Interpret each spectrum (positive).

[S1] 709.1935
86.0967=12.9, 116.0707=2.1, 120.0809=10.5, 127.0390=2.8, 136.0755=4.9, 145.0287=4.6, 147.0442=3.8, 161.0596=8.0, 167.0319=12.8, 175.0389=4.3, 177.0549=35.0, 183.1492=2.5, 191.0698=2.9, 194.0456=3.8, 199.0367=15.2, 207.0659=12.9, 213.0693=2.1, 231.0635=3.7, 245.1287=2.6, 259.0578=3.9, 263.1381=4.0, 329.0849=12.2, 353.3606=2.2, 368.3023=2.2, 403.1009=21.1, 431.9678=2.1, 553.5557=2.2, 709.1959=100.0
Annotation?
By mass alone: 120.0809 C8H10N+, 116.0707 C5H10NO2+, 86.0967 C5H12N+. Commonly read as 120.0809 (phenylalanine immonium), 86.0967 (leucine or isoleucine immonium), though other structures fit. No formula scored well. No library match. RT 3.3 min.

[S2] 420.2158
86.0965=97.8 C5H12N+, 130.0863=5.0 C6H12NO2+, 132.1019=35.7 C6H14NO2+, 138.0548=9.9 C7H8NO2+, 140.1069=13.5 C8H14NO+, 150.0554=3.8, 166.0500=14.5 C8H8NO3+, 167.0702=7.7 C9H11O3+, 168.0737=4.3, 174.0631=4.0, 182.1541=11.2 C11H20NO+, 193.0608=37.9 C9H9N2O3+, 205.0860=4.2 C12H13O3+, 206.0892=4.6, 206.1176=12.0 C12H16NO2+, 209.1651=6.3 C12H21N2O+, 218.0896=4.3, 228.1592=8.5 C12H22NO3+, 255.1702=59.5 C13H23N2O3+, 261.1228=11.2 C14H17N2O3+, 315.0860=3.7, 316.0895=13.5, 330.1093=4.9, 331.1129=22.7, 374.2069=5.6 C20H28N3O4+ (loss of CH2O2), 384.1517=5.6, 392.2162=4.1 C20H30N3O5+ (loss of CO), 420.2126=100.0 precursor
What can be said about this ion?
Ion formula probably C21H30N3O6+. RT 3.3 min.

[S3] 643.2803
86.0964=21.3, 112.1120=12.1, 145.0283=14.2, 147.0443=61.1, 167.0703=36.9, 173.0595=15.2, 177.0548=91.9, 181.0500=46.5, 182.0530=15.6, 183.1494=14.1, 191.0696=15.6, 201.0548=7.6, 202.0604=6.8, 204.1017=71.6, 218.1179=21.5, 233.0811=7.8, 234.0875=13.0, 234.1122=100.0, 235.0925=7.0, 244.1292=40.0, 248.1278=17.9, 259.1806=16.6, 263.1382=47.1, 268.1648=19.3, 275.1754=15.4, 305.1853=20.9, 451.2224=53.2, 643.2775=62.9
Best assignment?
By mass alone: 112.1120 C7H14N+, 86.0964 C5H12N+. Commonly read as 86.0964 (leucine or isoleucine immonium), though other structures fit. No formula scored well. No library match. RT 3.3 min.

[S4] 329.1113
81.0701=2.5, 86.0964=19.6 C5H12N+, 120.0807=10.3 C8H10N+, 157.1340=5.1, 200.0337=3.5, 206.1152=2.2, 263.1389=8.6, 285.1207=100.0 C14H18N2NaO3+ (loss of CO2), 286.7736=2.2
Best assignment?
Ion C15H18N2NaO5+, likely [M+Na]+ of C15H18N2O5; structure open. RT 3.3 min.

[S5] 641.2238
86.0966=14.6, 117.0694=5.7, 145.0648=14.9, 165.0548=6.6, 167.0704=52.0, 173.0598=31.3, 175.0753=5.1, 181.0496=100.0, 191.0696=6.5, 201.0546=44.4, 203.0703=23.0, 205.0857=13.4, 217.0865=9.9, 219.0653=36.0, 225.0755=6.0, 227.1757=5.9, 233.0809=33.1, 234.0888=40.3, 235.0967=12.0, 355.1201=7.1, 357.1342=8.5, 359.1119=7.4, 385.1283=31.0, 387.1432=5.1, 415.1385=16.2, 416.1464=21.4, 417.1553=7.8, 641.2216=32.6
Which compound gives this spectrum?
By mass alone: 117.0694 C9H9+, 86.0966 C5H12N+. No formula scored well. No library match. RT 3.3 min.

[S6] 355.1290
86.0965=9.4 C5H12N+, 91.0543=3.4, 95.0491=2.2, 103.0542=22.7 C8H7+, 110.0601=3.5, 121.0648=98.2 C8H9O+, 130.0652=56.3 C9H8N+, 131.0491=29.4 C9H7O+, 135.0803=8.3 C9H11O+, 138.0549=7.4 C7H8NO2+, 163.0754=9.1 C10H11O2+, 166.0499=33.8 C8H8NO3+, 190.0863=15.1 C11H12NO2+, 223.0715=4.7 C10H11N2O4+, 267.1124=19.4 C16H15N2O2+ (loss of C3H4O3), 277.0970=4.9 C17H13N2O2+ (loss of C2H6O3), 295.1070=91.8 C17H15N2O3+ (loss of C2H4O2), 310.1068=8.5 C18H16NO4+ (loss of CH3NO), 311.1373=3.7, 327.1336=46.7 C18H19N2O4+ (loss of CO), 355.1289=100.0 precursor
Best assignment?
Ion formula probably C19H19N2O5+. RT 3.3 min.

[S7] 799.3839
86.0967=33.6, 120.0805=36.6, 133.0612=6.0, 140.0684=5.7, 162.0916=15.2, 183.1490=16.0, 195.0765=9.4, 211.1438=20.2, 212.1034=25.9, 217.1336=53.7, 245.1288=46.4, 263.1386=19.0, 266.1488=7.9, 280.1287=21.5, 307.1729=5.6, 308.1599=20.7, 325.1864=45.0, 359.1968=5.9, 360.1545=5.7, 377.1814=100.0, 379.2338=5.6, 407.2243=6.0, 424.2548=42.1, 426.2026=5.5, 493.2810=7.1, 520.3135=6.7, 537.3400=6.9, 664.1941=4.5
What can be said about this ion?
By mass alone: 120.0805 C8H10N+, 86.0967 C5H12N+. Commonly read as 120.0805 (phenylalanine immonium), 86.0967 (leucine or isoleucine immonium), though other structures fit. No formula scored well. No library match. RT 3.3 min.

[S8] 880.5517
86.0965=100.0 C5H12N+, 157.0972=9.8 C7H13N2O2+, 183.1493=39.1 C10H19N2O+, 185.0922=14.1 C8H13N2O3+, 197.1287=9.6 C10H17N2O2+, 201.1235=7.4 C9H17N2O3+, 211.1442=35.1 C11H19N2O2+, 226.1188=6.4 C10H16N3O3+, 228.1707=5.0 C11H22N3O2+, 229.1548=55.9 C11H21N2O3+, 242.1499=29.6 C11H20N3O3+, 280.1653=9.3 C14H22N3O3+, 298.1756=39.6, 310.2124=4.7 C16H28N3O3+, 311.2074=5.1, 316.1864=21.3, 327.2394=5.0 C16H31N4O3+, 339.2024=6.5, 355.2350=6.2, 452.2881=5.5, 511.3230=4.8, 526.3236=40.3, 539.3185=10.1, 565.3693=5.1, 624.4102=6.8, 634.3935=6.6, 652.4028=20.0, 880.5550=6.7 precursor
What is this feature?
Ion formula probably C42H74N9O11+. RT 3.3 min.

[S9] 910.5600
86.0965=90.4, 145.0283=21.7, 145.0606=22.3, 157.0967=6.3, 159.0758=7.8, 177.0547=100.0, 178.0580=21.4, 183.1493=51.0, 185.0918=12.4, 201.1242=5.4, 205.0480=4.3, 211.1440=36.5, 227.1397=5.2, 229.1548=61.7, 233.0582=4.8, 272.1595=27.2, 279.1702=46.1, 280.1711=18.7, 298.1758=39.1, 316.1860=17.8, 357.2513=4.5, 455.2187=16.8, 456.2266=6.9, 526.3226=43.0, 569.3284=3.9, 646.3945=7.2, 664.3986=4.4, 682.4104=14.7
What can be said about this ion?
By mass alone: 159.0758 C6H11N2O3+, 145.0606 C5H9N2O3+, 86.0965 C5H12N+. Commonly read as 86.0965 (leucine or isoleucine immonium), though other structures fit. No formula scored well. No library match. RT 3.4 min.

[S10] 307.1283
97.0649=4.0 C6H9O+, 110.0600=3.9 C6H8NO+, 114.0913=2.3, 115.0754=17.0 C6H11O2+, 138.0549=7.7 C7H8NO2+, 150.0551=2.6, 166.0499=81.8 C8H8NO3+, 193.0610=7.7 C9H9N2O3+, 263.1394=3.2, 307.1282=100.0 precursor
What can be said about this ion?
Ion C15H19N2O5+, likely [M+H]+ of C15H18N2O5; structure open. This ion alone may not settle the call. RT 3.4 min.

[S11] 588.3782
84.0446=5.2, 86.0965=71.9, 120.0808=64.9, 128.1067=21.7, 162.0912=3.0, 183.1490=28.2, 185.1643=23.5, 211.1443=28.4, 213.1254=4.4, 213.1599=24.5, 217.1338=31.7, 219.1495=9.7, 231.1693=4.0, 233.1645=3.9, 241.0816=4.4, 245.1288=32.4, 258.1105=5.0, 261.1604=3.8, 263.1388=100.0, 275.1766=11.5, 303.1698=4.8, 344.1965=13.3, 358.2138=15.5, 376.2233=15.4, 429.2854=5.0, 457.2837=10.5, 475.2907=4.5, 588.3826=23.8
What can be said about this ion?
By mass alone: 120.0808 C8H10N+, 86.0965 C5H12N+, 84.0446 C4H6NO+. Commonly read as 120.0808 (phenylalanine immonium), 86.0965 (leucine or isoleucine immonium), though other structures fit. No formula scored well. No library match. RT 3.4 min.

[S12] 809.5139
86.0965=45.1 C5H12N+, 143.1178=13.8 C7H15N2O+, 145.0285=19.2 C9H5O2+, 147.0439=7.0 C9H7O2+, 157.0972=14.9 C7H13N2O2+, 171.1126=11.5 C8H15N2O2+, 175.0390=20.6 C10H7O3+, 177.0546=100.0 C10H9O3+, 183.1492=58.8 C10H19N2O+, 185.0921=18.0 C8H13N2O3+, 201.1234=7.1 C9H17N2O3+, 207.0652=54.7, 211.1442=41.4 C11H19N2O2+, 228.1707=9.0 C11H22N3O2+, 229.1547=68.0 C11H21N2O3+, 265.1543=35.8 C14H21N2O3+, 268.1647=9.1 C13H22N3O3+, 280.1654=18.3 C14H22N3O3+, 298.1757=54.1, 316.1865=25.5, 355.1971=7.9, 441.2019=16.7, 468.2817=10.4, 526.3234=49.7 C25H44N5O7+, 553.3689=8.9, 563.3552=7.3, 581.3654=29.0, 639.4066=6.4
Identity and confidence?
Ion formula probably C39H69N8O10+. RT 3.4 min.

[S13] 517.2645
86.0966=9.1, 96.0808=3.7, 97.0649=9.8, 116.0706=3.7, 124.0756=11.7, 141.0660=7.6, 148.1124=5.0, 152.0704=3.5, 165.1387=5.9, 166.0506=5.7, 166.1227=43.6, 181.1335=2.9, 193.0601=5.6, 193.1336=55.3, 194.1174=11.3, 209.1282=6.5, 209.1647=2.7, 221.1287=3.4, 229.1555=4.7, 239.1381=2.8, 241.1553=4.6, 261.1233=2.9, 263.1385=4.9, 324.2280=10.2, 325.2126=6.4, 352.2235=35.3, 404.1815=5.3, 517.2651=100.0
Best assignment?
By mass alone: 165.1387 C10H17N2+, 148.1124 C10H14N+, 116.0706 C5H10NO2+, 96.0808 C6H10N+, 86.0966 C5H12N+. Commonly read as 86.0966 (leucine or isoleucine immonium), though other structures fit. No formula scored well. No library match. RT 3.4 min.

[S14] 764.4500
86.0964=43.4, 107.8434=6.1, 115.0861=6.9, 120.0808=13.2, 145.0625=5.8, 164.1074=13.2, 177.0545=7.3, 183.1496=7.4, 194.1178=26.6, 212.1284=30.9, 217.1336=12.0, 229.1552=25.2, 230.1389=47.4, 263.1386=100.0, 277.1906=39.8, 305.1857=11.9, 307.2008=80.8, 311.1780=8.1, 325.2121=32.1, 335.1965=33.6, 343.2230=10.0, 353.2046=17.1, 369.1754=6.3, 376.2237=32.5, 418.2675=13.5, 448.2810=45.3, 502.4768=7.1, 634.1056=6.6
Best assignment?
By mass alone: 164.1074 C10H14NO+, 120.0808 C8H10N+, 115.0861 C5H11N2O+, 86.0964 C5H12N+. Commonly read as 86.0964 (leucine or isoleucine immonium), though other structures fit. No formula scored well. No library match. RT 3.4 min.

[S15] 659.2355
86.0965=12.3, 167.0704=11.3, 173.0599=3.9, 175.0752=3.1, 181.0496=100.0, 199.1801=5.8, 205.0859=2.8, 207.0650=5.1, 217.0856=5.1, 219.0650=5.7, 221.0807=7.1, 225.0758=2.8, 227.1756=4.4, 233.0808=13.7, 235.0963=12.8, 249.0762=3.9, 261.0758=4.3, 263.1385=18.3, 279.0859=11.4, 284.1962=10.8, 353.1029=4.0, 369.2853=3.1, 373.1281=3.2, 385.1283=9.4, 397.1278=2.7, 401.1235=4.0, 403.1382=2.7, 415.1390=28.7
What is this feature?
By mass alone: 86.0965 C5H12N+. Ranked ion formulas (unconfirmed): C34H35N4O10+ 0.09. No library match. RT 3.4 min.

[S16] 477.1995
86.0966=12.9 C5H12N+, 120.0808=20.7 C8H10N+, 133.0645=1.1 C9H9O+, 146.1177=5.4 C7H16NO2+, 157.1340=6.3 C8H17N2O+, 167.0699=1.3 C9H11O3+, 180.1022=1.0 C10H14NO2+, 181.0490=1.4 C9H9O4+, 185.1284=4.6 C9H17N2O2+, 233.1644=1.0 C14H21N2O+, 245.0807=1.7 C14H13O4+, 293.1855=7.6 C16H25N2O3+, 388.1595=1.3, 462.1691=1.1, 477.1997=100.0 precursor
Which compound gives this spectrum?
Ion C25H30N2NaO6+, likely [M+Na]+ of C25H30N2O6; structure open. This ion alone may not settle the call. RT 3.4 min.

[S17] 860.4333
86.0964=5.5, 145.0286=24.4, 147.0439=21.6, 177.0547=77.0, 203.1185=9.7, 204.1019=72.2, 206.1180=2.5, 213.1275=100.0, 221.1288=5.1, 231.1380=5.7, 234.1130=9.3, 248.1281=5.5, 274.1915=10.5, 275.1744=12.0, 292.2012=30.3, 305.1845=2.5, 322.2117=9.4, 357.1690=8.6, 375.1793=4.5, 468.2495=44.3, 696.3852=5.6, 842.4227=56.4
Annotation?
Mass differences fit H2O to 842.4227. By mass alone: 86.0964 C5H12N+. No formula scored well. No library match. RT 3.4 min.

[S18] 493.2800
84.0810=1.9 C5H10N+, 86.0964=12.7 C5H12N+, 98.0963=7.5 C6H12N+, 100.0756=4.9 C5H10NO+, 112.1122=5.1 C7H14N+, 119.0491=8.0 C8H7O+, 120.0806=7.5 C8H10N+, 129.1384=2.8 C7H17N2+, 155.1183=19.5 C8H15N2O+, 183.1496=2.2 C10H19N2O+, 207.1128=7.6 C11H15N2O2+, 212.1736=1.6, 214.1918=2.7 C11H24N3O+, 229.2017=10.7 C11H25N4O+, 235.1085=4.6 C12H15N2O3+, 251.0704=12.1 C16H11O3+, 253.0862=1.4 C16H13O3+, 259.2044=1.7, 265.0856=28.0 C17H13O3+, 275.2907=1.4, 310.1775=1.5 C15H24N3O4+, 322.1435=4.8 C20H20NO3+, 419.1930=2.1, 436.7756=2.1, 450.2361=6.4 C26H32N3O4+ (loss of C2H5N), 464.2549=7.5 C27H34N3O4+ (loss of CH3N), 476.2533=5.0 C28H34N3O4+ (loss of NH3), 493.2800=100.0 precursor
Which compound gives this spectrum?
[M+H]+ of C28H36N4O4; a weak lead is O=C1C2c3cc(ccc3OC2c2ccc(O)cc2)C2CC(O)=NCCCN1CCCCNCCCN2 or something close to it. RT 3.5 min.
Chance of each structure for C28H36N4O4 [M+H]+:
O=C1C2c3cc(ccc3OC2c2ccc(O)cc2)C2CC(O)=NCCCN1CCCCNCCCN2 0.35
O=C1CC2NCCCNCCCCN(CCCN1)C(=O)C=Cc1ccc(O)c(c1)Oc1ccc2cc1 0.12
O=C1CC2NCCCNCCCCN(CCCN1)C(=O)C1c3c(cccc32)OC1c1ccc(O)cc1 0.11
O=C1CC2NCCCCNCCCN(CCCN1)C(=O)C1c3cc2ccc3OC1c1ccc(O)cc1 0.06
not listed 0.36

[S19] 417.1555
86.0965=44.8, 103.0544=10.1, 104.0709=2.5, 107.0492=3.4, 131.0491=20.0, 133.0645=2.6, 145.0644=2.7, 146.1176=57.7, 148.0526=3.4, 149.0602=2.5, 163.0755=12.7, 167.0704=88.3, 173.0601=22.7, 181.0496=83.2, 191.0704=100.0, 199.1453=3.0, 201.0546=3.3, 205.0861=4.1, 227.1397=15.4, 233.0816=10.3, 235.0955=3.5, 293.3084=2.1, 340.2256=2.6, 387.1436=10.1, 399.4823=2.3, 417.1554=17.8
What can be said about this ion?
Mass differences fit CH2O to 387.1436. By mass alone: 103.0544 C8H7+, 86.0965 C5H12N+. Commonly read as 86.0965 (leucine or isoleucine immonium), though other structures fit. Ranked ion formulas (unconfirmed): C23H21N4O4+ 0.12. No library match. RT 3.5 min.

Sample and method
Source: Zea mays, Bacillus subtilis
Instrument: Q-Exactive
Preparation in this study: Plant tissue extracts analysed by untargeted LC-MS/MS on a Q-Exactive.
Time: time point T1
Material: seed
Title: Corn Time Laps II
